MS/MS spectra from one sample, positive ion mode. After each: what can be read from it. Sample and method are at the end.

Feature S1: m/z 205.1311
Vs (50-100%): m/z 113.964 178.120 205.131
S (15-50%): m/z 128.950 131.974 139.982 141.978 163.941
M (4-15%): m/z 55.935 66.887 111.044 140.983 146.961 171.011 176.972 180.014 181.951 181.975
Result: Ion formula probably C10H18N2NaO+. Much of the strong signal is not assigned to this ion. tR 199 s.

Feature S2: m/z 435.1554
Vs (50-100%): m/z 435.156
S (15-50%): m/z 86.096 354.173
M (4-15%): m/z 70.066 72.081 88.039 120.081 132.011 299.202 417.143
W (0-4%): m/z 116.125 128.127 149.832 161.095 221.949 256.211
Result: C19H28N2NaO6S+; most likely C19H28N2O6S as [M+Na]+. No structure assigned. This ion alone may not settle the call. Confidence 0.89. tR 196 s.
Peak assignments: 70.066 C4H8N+ | 72.081 C4H10N+ | 86.096 C5H12N+ | 88.039 C3H6NO2+ | 120.081 C8H10N+ | 132.011 C4H6NO2S+ | 354.173 C18H28NO4S+ (loss of CNNaO2) | 435.156 C19H28N2NaO6S+ (precursor)

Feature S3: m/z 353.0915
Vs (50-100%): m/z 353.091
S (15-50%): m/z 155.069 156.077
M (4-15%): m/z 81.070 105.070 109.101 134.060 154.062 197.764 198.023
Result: [M+H]+ of C14H16N4O5S, probably COc1cc(NS(=O)(=O)c2ccc(NC(C)=O)cc2)nc(OC)n1. Confidence 0.73. tR 224 s.
Structure candidates for C14H16N4O5S [M+H]+, most likely first: COc1cc(NS(=O)(=O)c2ccc(NC(C)=O)cc2)nc(OC)n1 73% | N4-Acetylsulfadimethoxine, COc1cc(OC)nc(NS(=O)(=O)c2ccc(NC(C)=O)cc2)n1 10% | none of these 17%
Peak assignments: 81.070 C6H9+ | 105.070 C8H9+ | 109.101 C8H13+ | 134.060 C8H8NO+ from *c1ccc(NC(C)=O)cc1 | 154.062 C6H8N3O2+ from *Nc1cc(OC)nc(OC)n1 | 155.069 C6H9N3O2+• | 156.077 C6H10N3O2+ from *Nc1cc(OC)nc(OC)n1 | 353.091 C14H17N4O5S+ (precursor)

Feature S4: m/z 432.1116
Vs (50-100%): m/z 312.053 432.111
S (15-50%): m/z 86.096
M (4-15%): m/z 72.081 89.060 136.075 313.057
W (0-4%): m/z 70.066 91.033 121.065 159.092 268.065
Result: By mass alone: 86.096 C5H12N+. Candidate ion formulas, none certain: C21H22NO7S+ 0.35. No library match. tR 189 s.

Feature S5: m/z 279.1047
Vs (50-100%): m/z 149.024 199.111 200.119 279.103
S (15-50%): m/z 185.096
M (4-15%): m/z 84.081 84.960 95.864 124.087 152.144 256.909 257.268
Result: Candidate ion formulas, none certain: C15H19O3S+ 0.84. If right, neutral C15H18O3S, [M+H]+. Under C15H19O3S+: main product ions: 199.111 C14H15O+, 185.096 C13H13O+, 149.024 C8H5O3+. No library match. tR 205 s.

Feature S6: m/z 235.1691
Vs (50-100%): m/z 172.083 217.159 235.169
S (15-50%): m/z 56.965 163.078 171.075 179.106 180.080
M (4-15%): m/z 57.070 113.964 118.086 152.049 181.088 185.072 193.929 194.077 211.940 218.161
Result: Composition C15H23O2+; not identified further. May be an in-source fragment. tR 229 s.

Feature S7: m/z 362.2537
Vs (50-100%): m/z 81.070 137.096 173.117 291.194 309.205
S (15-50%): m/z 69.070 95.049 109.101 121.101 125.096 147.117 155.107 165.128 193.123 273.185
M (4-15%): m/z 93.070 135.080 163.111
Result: Composition C18H36NO6+; not identified further. Confidence 1.00. tR 207 s.
Peak assignments: 69.070 C5H9+ | 81.070 C6H9+ | 93.070 C7H9+ | 95.049 C6H7O+ | 109.101 C8H13+ | 121.101 C9H13+ | 125.096 C8H13O+ | 135.080 C9H11O+ | 137.096 C9H13O+ | 147.117 C11H15+ | 155.107 C9H15O2+ | 163.111 C11H15O+ (loss of C7H21NO5) | 165.128 C11H17O+ (loss of C7H19NO5) | 173.117 C9H17O3+ (loss of C9H19NO3) | 193.123 C12H17O2+ (loss of C6H19NO4) | 273.185 C18H25O2+ (loss of H11NO4) | 309.205 C18H29O4+ (loss of 2 H2O + NH3)

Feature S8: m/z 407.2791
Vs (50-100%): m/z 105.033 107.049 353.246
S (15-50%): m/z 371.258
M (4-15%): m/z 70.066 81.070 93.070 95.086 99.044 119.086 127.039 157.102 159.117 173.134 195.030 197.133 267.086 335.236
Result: C24H39O5+; most likely C24H38O5 as [M+H]+. No structure assigned. Likely class: Steroids and steroid derivatives. Confidence 0.88. tR 217 s.
Peak assignments: 81.070 C6H9+ | 93.070 C7H9+ | 95.086 C7H11+ | 99.044 C5H7O2+ | 105.033 C7H5O+ | 107.049 C7H7O+ | 119.086 C9H11+ | 127.039 C6H7O3+ | 157.102 C12H13+ | 159.117 C12H15+ | 197.133 C15H17+ | 335.236 C24H31O+ (loss of H8O4) | 353.246 C24H33O2+ (loss of 3 H2O) | 371.258 C24H35O3+ (loss of 2 H2O)

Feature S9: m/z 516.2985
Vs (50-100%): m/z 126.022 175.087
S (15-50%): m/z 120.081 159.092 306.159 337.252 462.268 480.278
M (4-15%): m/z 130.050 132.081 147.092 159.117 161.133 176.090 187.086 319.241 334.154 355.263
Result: [M+H]+ of C26H45NO7S; probably taurohyocholic acid, CC(CCC(=O)NCCS(=O)(=O)O)C1CCC2C3C(O)C(O)C4CC(O)CCC4(C)C3CCC12C or a near isomer. Likely class: Steroids and steroid derivatives. Confidence 0.71. tR 224 s.
Structure candidates for C26H45NO7S [M+H]+, most likely first: taurohyocholic acid, CC(CCC(=O)NCCS(=O)(=O)O)C1CCC2C3C(O)C(O)C4CC(O)CCC4(C)C3CCC12C 29% | CC(CCC(=O)NCCS(=O)(=O)O)C1CCC2C3(O)CCC4CC(O)CCC4(C)C3CC(O)C12C 12% | CC(CCC(=O)NCCS(=O)(=O)O)C1CCC2C3C(O)CC4CC(O)CCC4(C)C3(O)CCC12C 4% | none of these 55%
Peak assignments: 120.081 C8H10N+ | 126.022 C2H8NO3S+ | 130.050 C5H8NO3+ | 132.081 C9H10N+ | 159.117 C12H15+ | 161.133 C12H17+ | 319.241 C24H31+ (loss of C2H15NO7S) | 337.252 C24H33O+ (loss of C2H13NO6S) | 355.263 C24H35O2+ (loss of C2H11NO5S) | 462.268 C26H40NO4S+ (loss of 3 H2O) | 480.278 C26H42NO5S+ (loss of 2 H2O)

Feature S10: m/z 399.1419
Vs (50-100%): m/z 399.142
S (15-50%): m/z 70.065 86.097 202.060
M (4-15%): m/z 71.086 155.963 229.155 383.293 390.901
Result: By mass alone: 86.097 C5H12N+, 71.086 C5H11+, 70.065 C4H8N+. Formula: undetermined. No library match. tR 181 s.

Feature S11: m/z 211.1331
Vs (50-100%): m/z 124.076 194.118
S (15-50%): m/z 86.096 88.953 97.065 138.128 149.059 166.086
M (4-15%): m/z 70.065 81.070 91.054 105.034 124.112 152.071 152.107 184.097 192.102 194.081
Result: By mass alone: 152.107 C9H14NO+, 152.071 C8H10NO2+, 138.128 C9H16N+, 97.065 C6H9O+, 91.054 C7H7+, 86.096 C5H12N+, 81.070 C6H9+. Formula: undetermined. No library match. tR 178 s.

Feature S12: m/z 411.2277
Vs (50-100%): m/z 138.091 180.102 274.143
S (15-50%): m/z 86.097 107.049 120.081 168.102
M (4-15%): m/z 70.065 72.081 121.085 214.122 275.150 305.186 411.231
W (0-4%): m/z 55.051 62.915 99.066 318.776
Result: C24H31N2O4+; most likely C24H30N2O4 as [M+H]+. No structure assigned. Confidence 0.87. tR 188 s.
Peak assignments: 70.065 C4H8N+ | 72.081 C4H10N+ | 86.097 C5H12N+ | 107.049 C7H7O+ | 120.081 C8H10N+ | 138.091 C8H12NO+ | 168.102 C9H14NO2+ | 180.102 C10H14NO2+ | 274.143 C16H20NO3+ (loss of C8H11NO) | 305.186 C17H25N2O3+ (loss of C7H6O) | 411.231 C24H31N2O4+ (precursor)

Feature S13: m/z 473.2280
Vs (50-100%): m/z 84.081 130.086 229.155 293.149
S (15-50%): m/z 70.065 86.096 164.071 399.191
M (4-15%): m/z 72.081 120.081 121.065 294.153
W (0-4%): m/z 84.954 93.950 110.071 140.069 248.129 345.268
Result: Candidate ion formulas, none certain: C25H33N2O7+ 0.73. Under C25H33N2O7+: fragments: 399.191 C22H27N2O5+, 293.149 C15H21N2O4+, 229.155 C11H21N2O3+, 164.071 C9H10NO2+, 130.086 C6H12NO2+, 121.065 C8H9O+, 120.081 C8H10N+, 86.096 C5H12N+, 84.081 C5H10N+, 72.081 C4H10N+, 70.065 C4H8N+. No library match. tR 191 s.

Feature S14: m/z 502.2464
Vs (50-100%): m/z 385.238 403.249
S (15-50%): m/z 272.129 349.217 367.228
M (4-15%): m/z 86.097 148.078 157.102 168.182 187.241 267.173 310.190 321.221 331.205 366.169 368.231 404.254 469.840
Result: By mass alone: 86.097 C5H12N+. Formula: undetermined. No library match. tR 220 s.

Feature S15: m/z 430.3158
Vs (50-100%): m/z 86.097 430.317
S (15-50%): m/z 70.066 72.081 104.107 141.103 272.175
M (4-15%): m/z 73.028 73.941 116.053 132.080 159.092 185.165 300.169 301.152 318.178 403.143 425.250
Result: By mass alone: 159.092 C10H11N2+, 141.103 C7H13N2O+, 132.080 C9H10N+, 104.107 C5H14NO+, 86.097 C5H12N+, 73.028 C3H5O2+, 72.081 C4H10N+, 70.066 C4H8N+. Formula: undetermined. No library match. tR 210 s.

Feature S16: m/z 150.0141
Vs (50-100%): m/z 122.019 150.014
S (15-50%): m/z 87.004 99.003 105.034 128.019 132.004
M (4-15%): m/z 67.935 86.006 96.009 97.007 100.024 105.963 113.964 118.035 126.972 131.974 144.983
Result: Probably not a sample metabolite as such: magnesium adduct ion, MgC4H7O3Na+. Confidence 0.51. tR 228 s.

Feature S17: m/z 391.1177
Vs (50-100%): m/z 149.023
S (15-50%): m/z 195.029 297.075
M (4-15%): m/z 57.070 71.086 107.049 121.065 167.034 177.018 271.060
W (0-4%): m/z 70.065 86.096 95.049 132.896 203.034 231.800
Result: Ion formula probably C23H19O6+. Confidence 0.67. tR 212 s.
Structure candidates for C23H20O7 [M+H-H2O]+, most likely first: Rhinacanthin D, CC(C)(COC(=O)c1ccc2c(c1)OCO2)CC1=C(O)c2ccccc2C(=O)C1=O 29% | none of these 71%
Peak assignments: 57.070 C4H9+ | 107.049 C7H7O+ | 121.065 C8H9O+ | 149.023 C8H5O3+ | 167.034 C8H7O4+ | 177.018 C9H5O4+ | 195.029 C9H7O5+ (loss of C14H12O) | 271.060 C15H11O5+ (loss of C8H8O) | 297.075 C17H13O5+ (loss of C6H6O)

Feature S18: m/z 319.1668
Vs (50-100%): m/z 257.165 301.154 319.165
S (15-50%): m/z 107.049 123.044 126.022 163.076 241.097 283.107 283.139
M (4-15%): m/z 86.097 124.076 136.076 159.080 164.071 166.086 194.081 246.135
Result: By mass alone: 136.076 C8H10NO+, 124.076 C7H10NO+, 123.044 C7H7O2+, 107.049 C7H7O+, 86.097 C5H12N+. Formula: undetermined. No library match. tR 188 s.

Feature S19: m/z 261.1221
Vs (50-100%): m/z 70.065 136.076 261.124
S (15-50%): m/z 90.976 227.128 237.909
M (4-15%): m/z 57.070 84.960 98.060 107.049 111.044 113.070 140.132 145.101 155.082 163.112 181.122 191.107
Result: [M+H]+ of C14H16N2O3; probably cyclo(tyrosyl-prolyl), O=C1NC(Cc2ccc(O)cc2)C(=O)N2CCCC12 or a near isomer. Likely class: Carboxylic acids and derivatives. Confidence 0.87. tR 212 s.
Structure candidates for C14H16N2O3 [M+H]+, most likely first: cyclo(tyrosyl-prolyl), O=C1NC(Cc2ccc(O)cc2)C(=O)N2CCCC12 87% | none of these 13%
Peak assignments: 57.070 C4H9+ | 70.065 C4H8N+ (loss of C10H9NO3) | 98.060 C5H8NO+ (loss of C9H9NO2) | 107.049 C7H7O+ (loss of C7H10N2O2) | 111.044 C6H7O2+ (loss of C8H10N2O) | 113.070 C5H9N2O+ (loss of C9H8O2) | 136.076 C8H10NO+ (loss of C6H7NO2) | 145.101 C11H13+ (loss of C3H4N2O3) | 155.082 C7H11N2O2+ (loss of C7H6O) | 163.112 C11H15O+ (loss of C3H2N2O2) | 191.107 C12H15O2+ (loss of C2H2N2O) | 261.124 C14H17N2O3+ (precursor)

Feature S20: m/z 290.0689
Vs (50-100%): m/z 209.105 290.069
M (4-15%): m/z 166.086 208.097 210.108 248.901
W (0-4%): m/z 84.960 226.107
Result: Candidate ion formulas, none certain: C11H16NO6S+ 0.62. If right, neutral C11H15NO6S, [M+H]+. Under C11H16NO6S+: assigned ions: 208.097 C11H14NO3+, 166.086 C9H12NO2+. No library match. tR 189 s.

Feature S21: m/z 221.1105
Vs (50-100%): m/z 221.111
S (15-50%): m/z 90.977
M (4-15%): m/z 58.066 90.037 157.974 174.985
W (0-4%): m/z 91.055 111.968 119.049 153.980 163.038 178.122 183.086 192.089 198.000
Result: Composition C12H17N2S+; not identified further. tR 185 s.

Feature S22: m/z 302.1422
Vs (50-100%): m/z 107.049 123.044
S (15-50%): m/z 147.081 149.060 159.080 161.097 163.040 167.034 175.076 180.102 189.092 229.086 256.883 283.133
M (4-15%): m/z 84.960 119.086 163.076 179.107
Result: By mass alone: 123.044 C7H7O2+, 119.086 C9H11+, 107.049 C7H7O+. Formula: undetermined. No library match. tR 186 s.

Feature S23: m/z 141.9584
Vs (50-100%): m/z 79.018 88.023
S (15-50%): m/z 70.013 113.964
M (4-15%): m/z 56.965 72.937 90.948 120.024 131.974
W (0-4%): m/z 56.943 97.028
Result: Reads as inorganic or metal-containing ion. A better scan would help confirm this. Confidence 0.78. tR 217 s.

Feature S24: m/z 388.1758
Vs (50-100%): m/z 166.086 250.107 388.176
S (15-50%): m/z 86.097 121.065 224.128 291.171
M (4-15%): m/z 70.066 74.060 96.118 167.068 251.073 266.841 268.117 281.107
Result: By mass alone: 121.065 C8H9O+, 86.097 C5H12N+, 74.060 C3H8NO+, 70.066 C4H8N+. Formula: undetermined. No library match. tR 182 s.

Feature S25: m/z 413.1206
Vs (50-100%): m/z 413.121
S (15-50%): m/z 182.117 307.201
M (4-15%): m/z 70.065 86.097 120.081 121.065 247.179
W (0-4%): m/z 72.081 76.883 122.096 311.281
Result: By mass alone: 122.096 C8H12N+, 121.065 C8H9O+, 120.081 C8H10N+, 86.097 C5H12N+, 72.081 C4H10N+, 70.065 C4H8N+. Formula: undetermined. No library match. tR 202 s.

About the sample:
Organism: Mus musculus
Instrument: Q Exactive
Preparation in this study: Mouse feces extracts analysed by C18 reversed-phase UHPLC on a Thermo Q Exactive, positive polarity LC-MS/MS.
Sample metadata: medium: high-fat diet; genotype: Fpr1 knockout; material: feces
Dataset: SEED - Fpr1
Keywords: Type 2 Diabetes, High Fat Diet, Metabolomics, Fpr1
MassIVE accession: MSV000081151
